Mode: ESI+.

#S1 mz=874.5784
* (184.072 100)
* (806.574 27)
* (747.493 16) C43H72O8P+
* (807.576 15) C43H84O11P+ (C3HNO lost)
* (804.551 12)
* (528.332 11)
* (802.528 11) C42H77NO11P+ (C4H8O lost)
* (809.649 10)
* (613.513 10)
* (810.616 9)
* (103.076 9) C5H11O2+
* (872.611 9)
* (803.538 8) C43H80O11P+ (C3H5NO lost)
* (327.287 8) C20H39O3+
* (478.331 8)
* (305.976 7)
* (745.474 7) C43H70O8P+
* (808.576 7)
Which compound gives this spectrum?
Tentative composition C46H85NO12P+. Estimated probability 0.56. RT = 533 s

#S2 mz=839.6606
* (184.072 100)
* (836.665 13)
* (837.681 13)
* (835.676 13)
* (777.592 11) C45H82N2O6P+ (C3H10O lost)
* (776.595 9) C46H83NO6P+ (C2H9NO lost)
* (185.076 8)
* (652.596 7) C44H78NO2+
* (146.979 7)
* (654.606 5)
* (778.614 5) C46H85NO6P+ (C2H7NO lost)
* (782.530 4)
* (780.546 4)
* (653.610 4)
* (655.502 4)
* (86.096 3)
* (835.602 3)
* (719.472 3)
What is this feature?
Tentative composition C48H92N2O7P+. This ion alone may not settle the call. Estimated probability 0.75. RT = 545 s

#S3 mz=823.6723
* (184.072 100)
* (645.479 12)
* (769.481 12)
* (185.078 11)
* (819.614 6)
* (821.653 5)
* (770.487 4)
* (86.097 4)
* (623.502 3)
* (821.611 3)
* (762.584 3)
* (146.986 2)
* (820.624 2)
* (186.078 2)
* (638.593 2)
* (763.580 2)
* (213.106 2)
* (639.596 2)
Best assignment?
Likely formula C48H91N2O6P ([M+H]+, ion C48H92N2O6P+). Estimated probability 0.85. RT = 528 s

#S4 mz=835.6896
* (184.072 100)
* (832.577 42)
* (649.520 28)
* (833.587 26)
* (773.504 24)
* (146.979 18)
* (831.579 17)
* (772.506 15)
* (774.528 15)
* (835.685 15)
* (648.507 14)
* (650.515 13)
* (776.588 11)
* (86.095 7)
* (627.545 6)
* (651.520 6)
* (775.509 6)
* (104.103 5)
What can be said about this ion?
Likely formula C46H92NO8P ([M+NH4]+, ion C46H96N2O8P+). RT = 637 s

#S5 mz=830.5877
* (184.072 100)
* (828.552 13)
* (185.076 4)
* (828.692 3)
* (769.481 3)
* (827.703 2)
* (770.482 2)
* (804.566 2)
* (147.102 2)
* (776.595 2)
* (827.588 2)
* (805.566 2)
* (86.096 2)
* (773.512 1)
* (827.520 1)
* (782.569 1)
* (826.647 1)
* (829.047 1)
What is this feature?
Tentative composition C45H85NO10P+. RT = 579 s

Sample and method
Source: Homo sapiens
Acquired on: maXis
Preparation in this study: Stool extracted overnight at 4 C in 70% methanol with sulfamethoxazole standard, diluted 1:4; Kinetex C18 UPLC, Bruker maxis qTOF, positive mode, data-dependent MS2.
Run details: material: blood serum; clinical group: inflammatory bowel disease
Dataset: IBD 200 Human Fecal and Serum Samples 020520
